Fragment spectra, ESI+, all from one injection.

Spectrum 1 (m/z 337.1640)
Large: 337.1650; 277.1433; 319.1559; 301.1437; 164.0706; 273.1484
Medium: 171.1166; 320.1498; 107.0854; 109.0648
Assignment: C18H25O6+; most likely C18H24O6 as [M+H]+. No structure assigned. Estimated probability 0.84. It comes off at 281 s.
Peak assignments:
- m/z 107.0854 C8H11+
- m/z 109.0648 C7H9O+
- m/z 171.1166 C13H15+
- m/z 273.1484 C17H21O3+ (CH2O2 + H2O lost)
- m/z 277.1433 C16H21O4+ (C2H4O2 lost)
- m/z 301.1437 C18H21O4+ (2 H2O lost)
- m/z 337.1650 C18H25O6+ precursor

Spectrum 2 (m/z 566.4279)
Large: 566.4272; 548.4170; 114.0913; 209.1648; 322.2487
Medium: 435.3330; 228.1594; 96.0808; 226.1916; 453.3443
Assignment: [M+H]+ of C30H55N5O5; best candidate, uncertain: O=C1CCCCCNC(=O)CCCCCNC(=O)CCCCCNC(=O)CCCCCNC(=O)CCCCCN1. Estimated probability 0.58. It comes off at 293 s.
Candidates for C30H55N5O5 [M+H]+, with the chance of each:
- 58% O=C1CCCCCNC(=O)CCCCCNC(=O)CCCCCNC(=O)CCCCCNC(=O)CCCCCN1
- 42% something else
Peak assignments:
- m/z 96.0808 C6H10N+
- m/z 114.0913 C6H12NO+
- m/z 209.1648 C12H21N2O+
- m/z 226.1916 C12H24N3O+
- m/z 228.1594 C12H22NO3+
- m/z 322.2487 C18H32N3O2+
- m/z 435.3330 C24H43N4O3+
- m/z 453.3443 C24H45N4O4+
- m/z 548.4170 C30H54N5O4+ (H2O lost)
- m/z 566.4272 C30H56N5O5+ precursor

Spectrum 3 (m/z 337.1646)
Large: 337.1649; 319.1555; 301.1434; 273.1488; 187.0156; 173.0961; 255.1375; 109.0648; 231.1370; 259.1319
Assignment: C18H25O6+; most likely C18H24O6 as [M+H]+. No structure assigned. Estimated probability 0.93. It comes off at 294 s.
Peak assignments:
- m/z 109.0648 C7H9O+
- m/z 173.0961 C12H13O+
- m/z 231.1370 C15H19O2+
- m/z 255.1375 C17H19O2+ (CH6O4 lost)
- m/z 259.1319 C16H19O3+ (C2H6O3 lost)
- m/z 273.1488 C17H21O3+ (CH2O2 + H2O lost)
- m/z 301.1434 C18H21O4+ (2 H2O lost)
- m/z 337.1649 C18H25O6+ precursor

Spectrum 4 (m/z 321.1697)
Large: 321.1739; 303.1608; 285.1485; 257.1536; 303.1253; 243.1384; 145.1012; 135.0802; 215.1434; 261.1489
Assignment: Losses from the precursor: 2 H2O to 285.1485, C2H4O2 to 261.1489, CH2O2 + H2O to 257.1536. Fragments with one fitting formula: 135.0802 C9H11O+. No confident formula. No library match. It comes off at 296 s.

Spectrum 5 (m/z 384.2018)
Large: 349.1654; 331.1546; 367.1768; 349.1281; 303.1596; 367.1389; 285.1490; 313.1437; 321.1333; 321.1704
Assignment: Losses from the precursor: H2O + NH3 to 349.1654. No confident formula. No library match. It comes off at 301 s.

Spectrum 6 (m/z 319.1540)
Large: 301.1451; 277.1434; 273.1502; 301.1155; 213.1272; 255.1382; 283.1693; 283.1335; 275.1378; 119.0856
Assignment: Losses from the precursor: 2 H2O to 283.1335, C2H2O to 277.1434, CH2O2 + H2O to 255.1382. Fragments with one fitting formula: 119.0856 C9H11+. No confident formula. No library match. It comes off at 308 s.

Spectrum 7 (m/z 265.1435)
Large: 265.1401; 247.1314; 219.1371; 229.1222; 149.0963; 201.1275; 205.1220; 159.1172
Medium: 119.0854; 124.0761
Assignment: Losses from the precursor: 2 H2O to 229.1222, CH2O2 to 219.1371, C2H4O2 to 205.1220, CH2O2 + H2O to 201.1275. Fragments with one fitting formula: 159.1172 C12H15+, 149.0963 C10H13O+, 119.0854 C9H11+. No confident formula. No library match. It comes off at 309 s.

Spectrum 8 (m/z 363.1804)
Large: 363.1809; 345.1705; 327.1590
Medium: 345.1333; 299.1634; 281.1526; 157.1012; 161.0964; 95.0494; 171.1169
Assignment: C20H27O6+; most likely C20H26O6 as [M+H]+. No structure assigned. Estimated probability 0.83. It comes off at 311 s.
Peak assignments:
- m/z 95.0494 C6H7O+
- m/z 157.1012 C12H13+
- m/z 161.0964 C11H13O+
- m/z 171.1169 C13H15+
- m/z 281.1526 C19H21O2+ (CH6O4 lost)
- m/z 299.1634 C19H23O3+ (CH2O2 + H2O lost)
- m/z 327.1590 C20H23O4+ (2 H2O lost)
- m/z 345.1705 C20H25O5+ (H2O lost)
- m/z 363.1809 C20H27O6+ precursor

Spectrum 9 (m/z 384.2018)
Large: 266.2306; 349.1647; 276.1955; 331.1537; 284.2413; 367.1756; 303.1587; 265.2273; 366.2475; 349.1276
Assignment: Best ion formula, uncertain: C19H30NO7+. Estimated probability 0.84. It comes off at 317 s.
Peak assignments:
- m/z 276.1955 C17H26NO2+
- m/z 303.1587 C18H23O4+ (CH7NO3 lost)
- m/z 331.1537 C19H23O5+ (2 H2O + NH3 lost)
- m/z 349.1647 C19H25O6+ (H2O + NH3 lost)
- m/z 367.1756 C19H27O7+ (NH3 lost)

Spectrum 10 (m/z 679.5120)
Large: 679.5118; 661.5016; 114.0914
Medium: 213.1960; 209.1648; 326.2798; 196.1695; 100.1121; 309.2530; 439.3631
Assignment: C36H67N6O6+; most likely C36H66N6O6 as [M+H]+. No structure assigned. Estimated probability 0.82. It comes off at 318 s.
Peak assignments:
- m/z 100.1121 C6H14N+
- m/z 114.0914 C6H12NO+
- m/z 196.1695 C12H22NO+
- m/z 209.1648 C12H21N2O+
- m/z 213.1960 C12H25N2O+
- m/z 309.2530 C18H33N2O2+
- m/z 326.2798 C18H36N3O2+
- m/z 439.3631 C24H47N4O3+
- m/z 661.5016 C36H65N6O5+ (H2O lost)
- m/z 679.5118 C36H67N6O6+ precursor

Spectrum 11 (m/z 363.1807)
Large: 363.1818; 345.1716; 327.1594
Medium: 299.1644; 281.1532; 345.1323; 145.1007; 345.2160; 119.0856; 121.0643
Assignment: C20H27O6+; most likely C20H26O6 as [M+H]+. No structure assigned. Estimated probability 0.90. It comes off at 322 s.
Peak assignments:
- m/z 119.0856 C9H11+
- m/z 121.0643 C8H9O+
- m/z 281.1532 C19H21O2+ (CH6O4 lost)
- m/z 299.1644 C19H23O3+ (CH2O2 + H2O lost)
- m/z 327.1594 C20H23O4+ (2 H2O lost)
- m/z 363.1818 C20H27O6+ precursor

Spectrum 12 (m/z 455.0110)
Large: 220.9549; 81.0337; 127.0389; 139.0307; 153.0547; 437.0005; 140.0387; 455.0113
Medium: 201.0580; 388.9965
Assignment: Losses from the precursor: H2O to 437.0005. Fragments with one fitting formula: 153.0547 C8H9O3+, 127.0389 C6H7O3+, 81.0337 C5H5O+. No confident formula. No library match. It comes off at 326 s.

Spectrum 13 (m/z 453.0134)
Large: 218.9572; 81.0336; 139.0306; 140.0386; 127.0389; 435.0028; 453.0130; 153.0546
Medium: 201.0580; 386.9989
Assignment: Losses from the precursor: H2O to 435.0028. Fragments with one fitting formula: 153.0546 C8H9O3+, 127.0389 C6H7O3+, 81.0336 C5H5O+. No confident formula. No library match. It comes off at 326 s.

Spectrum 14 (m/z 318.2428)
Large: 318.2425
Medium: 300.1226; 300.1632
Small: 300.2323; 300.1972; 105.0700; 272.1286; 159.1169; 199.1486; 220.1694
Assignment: Composition C20H32NO2+; not identified further. It comes off at 342 s.

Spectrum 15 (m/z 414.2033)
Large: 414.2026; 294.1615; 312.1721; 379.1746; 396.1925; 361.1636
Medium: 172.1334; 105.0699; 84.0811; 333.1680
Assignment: Losses from the precursor: H2O to 396.1925. Fragments with one fitting formula: 172.1334 C9H18NO2+, 105.0699 C8H9+, 84.0811 C5H10N+. Often a marker: 84.0811 (lysine or pipecolate immonium); isomers are possible. No confident formula. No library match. It comes off at 346 s.

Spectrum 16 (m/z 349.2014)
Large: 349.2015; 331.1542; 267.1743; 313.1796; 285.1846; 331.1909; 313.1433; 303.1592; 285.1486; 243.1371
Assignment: C20H29O5+; most likely C20H28O5 as [M+H]+. No structure assigned. Estimated probability 0.86. It comes off at 347 s.
Peak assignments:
- m/z 243.1371 C16H19O2+
- m/z 267.1743 C19H23O+ (CH6O4 lost)
- m/z 285.1486 C18H21O3+ (C2H8O2 lost)
- m/z 285.1846 C19H25O2+ (CH2O2 + H2O lost)
- m/z 303.1592 C18H23O4+ (C2H6O lost)
- m/z 313.1796 C20H25O3+ (2 H2O lost)
- m/z 331.1909 C20H27O4+ (H2O lost)
- m/z 349.2015 C20H29O5+ precursor

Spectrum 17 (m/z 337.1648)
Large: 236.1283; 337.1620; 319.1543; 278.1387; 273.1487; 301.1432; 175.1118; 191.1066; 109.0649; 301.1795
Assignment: Losses from the precursor: H2O to 319.1543, 2 H2O to 301.1432, CH2O2 + H2O to 273.1487, C6H10O5 to 175.1118. Fragments with one fitting formula: 109.0649 C7H9O+. No confident formula. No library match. It comes off at 348 s.

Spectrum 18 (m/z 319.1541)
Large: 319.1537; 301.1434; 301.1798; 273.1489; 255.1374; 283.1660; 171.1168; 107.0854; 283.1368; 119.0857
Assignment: C18H23O5+; most likely C18H22O5 as [M+H]+. No structure assigned. Estimated probability 0.86. It comes off at 354 s.
Peak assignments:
- m/z 107.0854 C8H11+
- m/z 119.0857 C9H11+
- m/z 171.1168 C13H15+
- m/z 255.1374 C17H19O2+ (CH2O2 + H2O lost)
- m/z 273.1489 C17H21O3+ (CH2O2 lost)
- m/z 301.1434 C18H21O4+ (H2O lost)
- m/z 319.1537 C18H23O5+ precursor

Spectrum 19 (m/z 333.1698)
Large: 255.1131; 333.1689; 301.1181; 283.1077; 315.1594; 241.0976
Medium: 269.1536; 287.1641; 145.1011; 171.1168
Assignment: Best ion formula, uncertain: C19H25O5+. It comes off at 361 s.

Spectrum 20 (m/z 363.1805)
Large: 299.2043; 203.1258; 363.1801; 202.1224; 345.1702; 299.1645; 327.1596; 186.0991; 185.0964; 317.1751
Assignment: Composition C20H27O6+; not identified further. Estimated probability 0.99. It comes off at 369 s.
Peak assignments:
- m/z 185.0964 C13H13O+
- m/z 299.1645 C19H23O3+ (CH2O2 + H2O lost)
- m/z 317.1751 C19H25O4+ (CH2O2 lost)
- m/z 327.1596 C20H23O4+ (2 H2O lost)
- m/z 345.1702 C20H25O5+ (H2O lost)
- m/z 363.1801 C20H27O6+ precursor

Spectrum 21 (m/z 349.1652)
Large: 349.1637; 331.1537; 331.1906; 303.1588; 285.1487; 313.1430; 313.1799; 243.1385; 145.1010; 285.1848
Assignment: C19H25O6+; most likely C19H24O6 as [M+H]+. No structure assigned. Estimated probability 0.86. It comes off at 370 s.
Peak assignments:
- m/z 243.1385 C16H19O2+
- m/z 285.1487 C18H21O3+ (CH2O2 + H2O lost)
- m/z 303.1588 C18H23O4+ (CH2O2 lost)
- m/z 313.1430 C19H21O4+ (2 H2O lost)
- m/z 331.1537 C19H23O5+ (H2O lost)
- m/z 349.1637 C19H25O6+ precursor

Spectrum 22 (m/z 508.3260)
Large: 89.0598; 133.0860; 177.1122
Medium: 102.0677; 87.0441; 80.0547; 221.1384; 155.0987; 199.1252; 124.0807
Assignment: Composition C28H46NO7+; not identified further. This scan alone may not settle the call. Estimated probability 0.94. It comes off at 373 s.
Peak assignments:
- m/z 87.0441 C4H7O2+

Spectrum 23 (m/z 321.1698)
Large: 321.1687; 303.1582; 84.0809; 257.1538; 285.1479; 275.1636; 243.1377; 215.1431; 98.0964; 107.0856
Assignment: Losses from the precursor: H2O to 303.1582, 2 H2O to 285.1479, CH2O2 to 275.1636, CH2O2 + H2O to 257.1538. Fragments with one fitting formula: 107.0856 C8H11+, 98.0964 C6H12N+, 84.0809 C5H10N+. Often a marker: 84.0809 (lysine or pipecolate immonium); isomers are possible. No confident formula. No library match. It comes off at 374 s.

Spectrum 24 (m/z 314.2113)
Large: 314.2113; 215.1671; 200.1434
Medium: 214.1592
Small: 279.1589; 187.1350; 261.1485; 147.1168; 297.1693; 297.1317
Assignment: C20H28NO2+; most likely C20H27NO2 as [M+H]+. No structure assigned. Estimated probability 0.72. It comes off at 374 s.
Peak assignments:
- m/z 147.1168 C11H15+
- m/z 200.1434 C14H18N+
- m/z 214.1592 C15H20N+
- m/z 215.1671 C15H21N+•
- m/z 314.2113 C20H28NO2+ precursor

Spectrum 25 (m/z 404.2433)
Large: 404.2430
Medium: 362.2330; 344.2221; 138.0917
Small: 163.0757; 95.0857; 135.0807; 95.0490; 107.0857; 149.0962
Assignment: C23H34NO5+; most likely C23H33NO5 as [M+H]+. No structure assigned. Estimated probability 0.84. It comes off at 379 s.
Peak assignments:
- m/z 95.0490 C6H7O+
- m/z 95.0857 C7H11+
- m/z 107.0857 C8H11+
- m/z 135.0807 C9H11O+
- m/z 138.0917 C8H12NO+
- m/z 149.0962 C10H13O+
- m/z 163.0757 C10H11O2+
- m/z 344.2221 C21H30NO3+ (C2H4O2 lost)
- m/z 362.2330 C21H32NO4+ (C2H2O lost)
- m/z 404.2430 C23H34NO5+ precursor

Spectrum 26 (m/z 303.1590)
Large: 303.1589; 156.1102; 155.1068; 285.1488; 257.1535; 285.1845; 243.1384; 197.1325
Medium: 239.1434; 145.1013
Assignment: Composition C18H23O4+; not identified further. Estimated probability 0.99. It comes off at 380 s.
Peak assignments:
- m/z 155.1068 C9H15O2+
- m/z 197.1325 C15H17+
- m/z 239.1434 C17H19O+ (CH2O2 + H2O lost)
- m/z 243.1384 C16H19O2+ (C2H4O2 lost)
- m/z 257.1535 C17H21O2+ (CH2O2 lost)
- m/z 285.1488 C18H21O3+ (H2O lost)
- m/z 303.1589 C18H23O4+ precursor

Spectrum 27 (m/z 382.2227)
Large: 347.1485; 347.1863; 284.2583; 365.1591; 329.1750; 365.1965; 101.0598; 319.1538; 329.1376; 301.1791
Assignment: Likely metal adduct ion. Estimated probability 0.51. It comes off at 385 s.

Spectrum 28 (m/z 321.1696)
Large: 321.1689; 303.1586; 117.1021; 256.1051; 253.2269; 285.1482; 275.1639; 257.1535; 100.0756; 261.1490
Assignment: Best ion formula, uncertain: C18H25O5+. Estimated probability 0.80. It comes off at 392 s.
Peak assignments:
- m/z 257.1535 C17H21O2+ (CH2O2 + H2O lost)
- m/z 261.1490 C16H21O3+ (C2H4O2 lost)
- m/z 275.1639 C17H23O3+ (CH2O2 lost)
- m/z 285.1482 C18H21O3+ (2 H2O lost)
- m/z 303.1586 C18H23O4+ (H2O lost)
- m/z 321.1689 C18H25O5+ precursor

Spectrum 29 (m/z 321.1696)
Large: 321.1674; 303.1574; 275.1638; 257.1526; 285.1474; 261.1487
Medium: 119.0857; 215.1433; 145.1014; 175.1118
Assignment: Losses from the precursor: 2 H2O to 285.1474, CH2O2 to 275.1638, C2H4O2 to 261.1487, CH2O2 + H2O to 257.1526. Fragments with one fitting formula: 119.0857 C9H11+. No confident formula. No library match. It comes off at 404 s.

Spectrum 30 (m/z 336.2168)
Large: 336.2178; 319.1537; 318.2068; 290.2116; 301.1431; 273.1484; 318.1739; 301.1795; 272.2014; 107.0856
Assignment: Composition C19H30NO4+; not identified further. Estimated probability 1.00. It comes off at 410 s.
Peak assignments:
- m/z 107.0856 C8H11+
- m/z 272.2014 C18H26NO+ (CH2O2 + H2O lost)
- m/z 273.1484 C17H21O3+ (C2H9NO lost)
- m/z 290.2116 C18H28NO2+ (CH2O2 lost)
- m/z 301.1795 C19H25O3+ (H2O + NH3 lost)
- m/z 318.2068 C19H28NO3+ (H2O lost)
- m/z 336.2178 C19H30NO4+ precursor

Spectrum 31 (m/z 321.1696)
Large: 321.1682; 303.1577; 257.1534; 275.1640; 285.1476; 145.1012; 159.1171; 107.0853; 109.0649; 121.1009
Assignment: C18H25O5+; most likely C18H24O5 as [M+H]+. No structure assigned. Estimated probability 0.89. It comes off at 410 s.
Peak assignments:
- m/z 107.0853 C8H11+
- m/z 109.0649 C7H9O+
- m/z 159.1171 C12H15+
- m/z 257.1534 C17H21O2+ (CH2O2 + H2O lost)
- m/z 275.1640 C17H23O3+ (CH2O2 lost)
- m/z 285.1476 C18H21O3+ (2 H2O lost)
- m/z 321.1682 C18H25O5+ precursor

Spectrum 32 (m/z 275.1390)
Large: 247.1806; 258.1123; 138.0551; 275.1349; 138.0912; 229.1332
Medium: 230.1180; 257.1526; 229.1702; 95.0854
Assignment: C15H19N2O3+; most likely C15H18N2O3 as [M+H]+. No structure assigned. Estimated probability 0.77. It comes off at 438 s.
Peak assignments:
- m/z 95.0854 C7H11+
- m/z 138.0551 C7H8NO2+
- m/z 138.0912 C8H12NO+
- m/z 229.1332 C14H17N2O+ (CH2O2 lost)
- m/z 230.1180 C14H16NO2+ (CH3NO lost)
- m/z 258.1123 C15H16NO3+ (NH3 lost)

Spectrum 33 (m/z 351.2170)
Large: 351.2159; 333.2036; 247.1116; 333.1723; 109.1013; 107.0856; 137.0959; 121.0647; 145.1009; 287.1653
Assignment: C20H31O5+; most likely C20H30O5 as [M+H]+. No structure assigned. Estimated probability 0.83. It comes off at 442 s.
Peak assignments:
- m/z 107.0856 C8H11+
- m/z 109.1013 C8H13+
- m/z 121.0647 C8H9O+
- m/z 137.0959 C9H13O+
- m/z 351.2159 C20H31O5+ precursor

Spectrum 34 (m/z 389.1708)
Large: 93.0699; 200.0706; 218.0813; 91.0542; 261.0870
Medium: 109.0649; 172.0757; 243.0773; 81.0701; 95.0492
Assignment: Ranked ion formulas (unconfirmed): C20H25N2O6+ (86% of fragment height). If right, neutral C20H24N2O6, [M+H]+. If C20H25N2O6+: assigned ions: 261.0870 C13H13N2O4+, 243.0773 C13H11N2O3+, 218.0813 C12H12NO3+, 200.0706 C12H10NO2+, 172.0757 C11H10NO+, 109.0649 C7H9O+, 95.0492 C6H7O+, 93.0699 C7H9+, 91.0542 C7H7+, 81.0701 C6H9+. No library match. It comes off at 451 s.

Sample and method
Source given for the study: environmental samples
MS platform: Q Exactive
Study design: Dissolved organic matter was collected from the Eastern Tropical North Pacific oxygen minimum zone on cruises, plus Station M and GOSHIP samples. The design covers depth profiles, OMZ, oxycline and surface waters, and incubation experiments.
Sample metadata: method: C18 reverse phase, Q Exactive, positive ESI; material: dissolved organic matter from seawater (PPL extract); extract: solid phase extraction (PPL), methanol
Study: Lab ETNP 2017 and 2018
MassIVE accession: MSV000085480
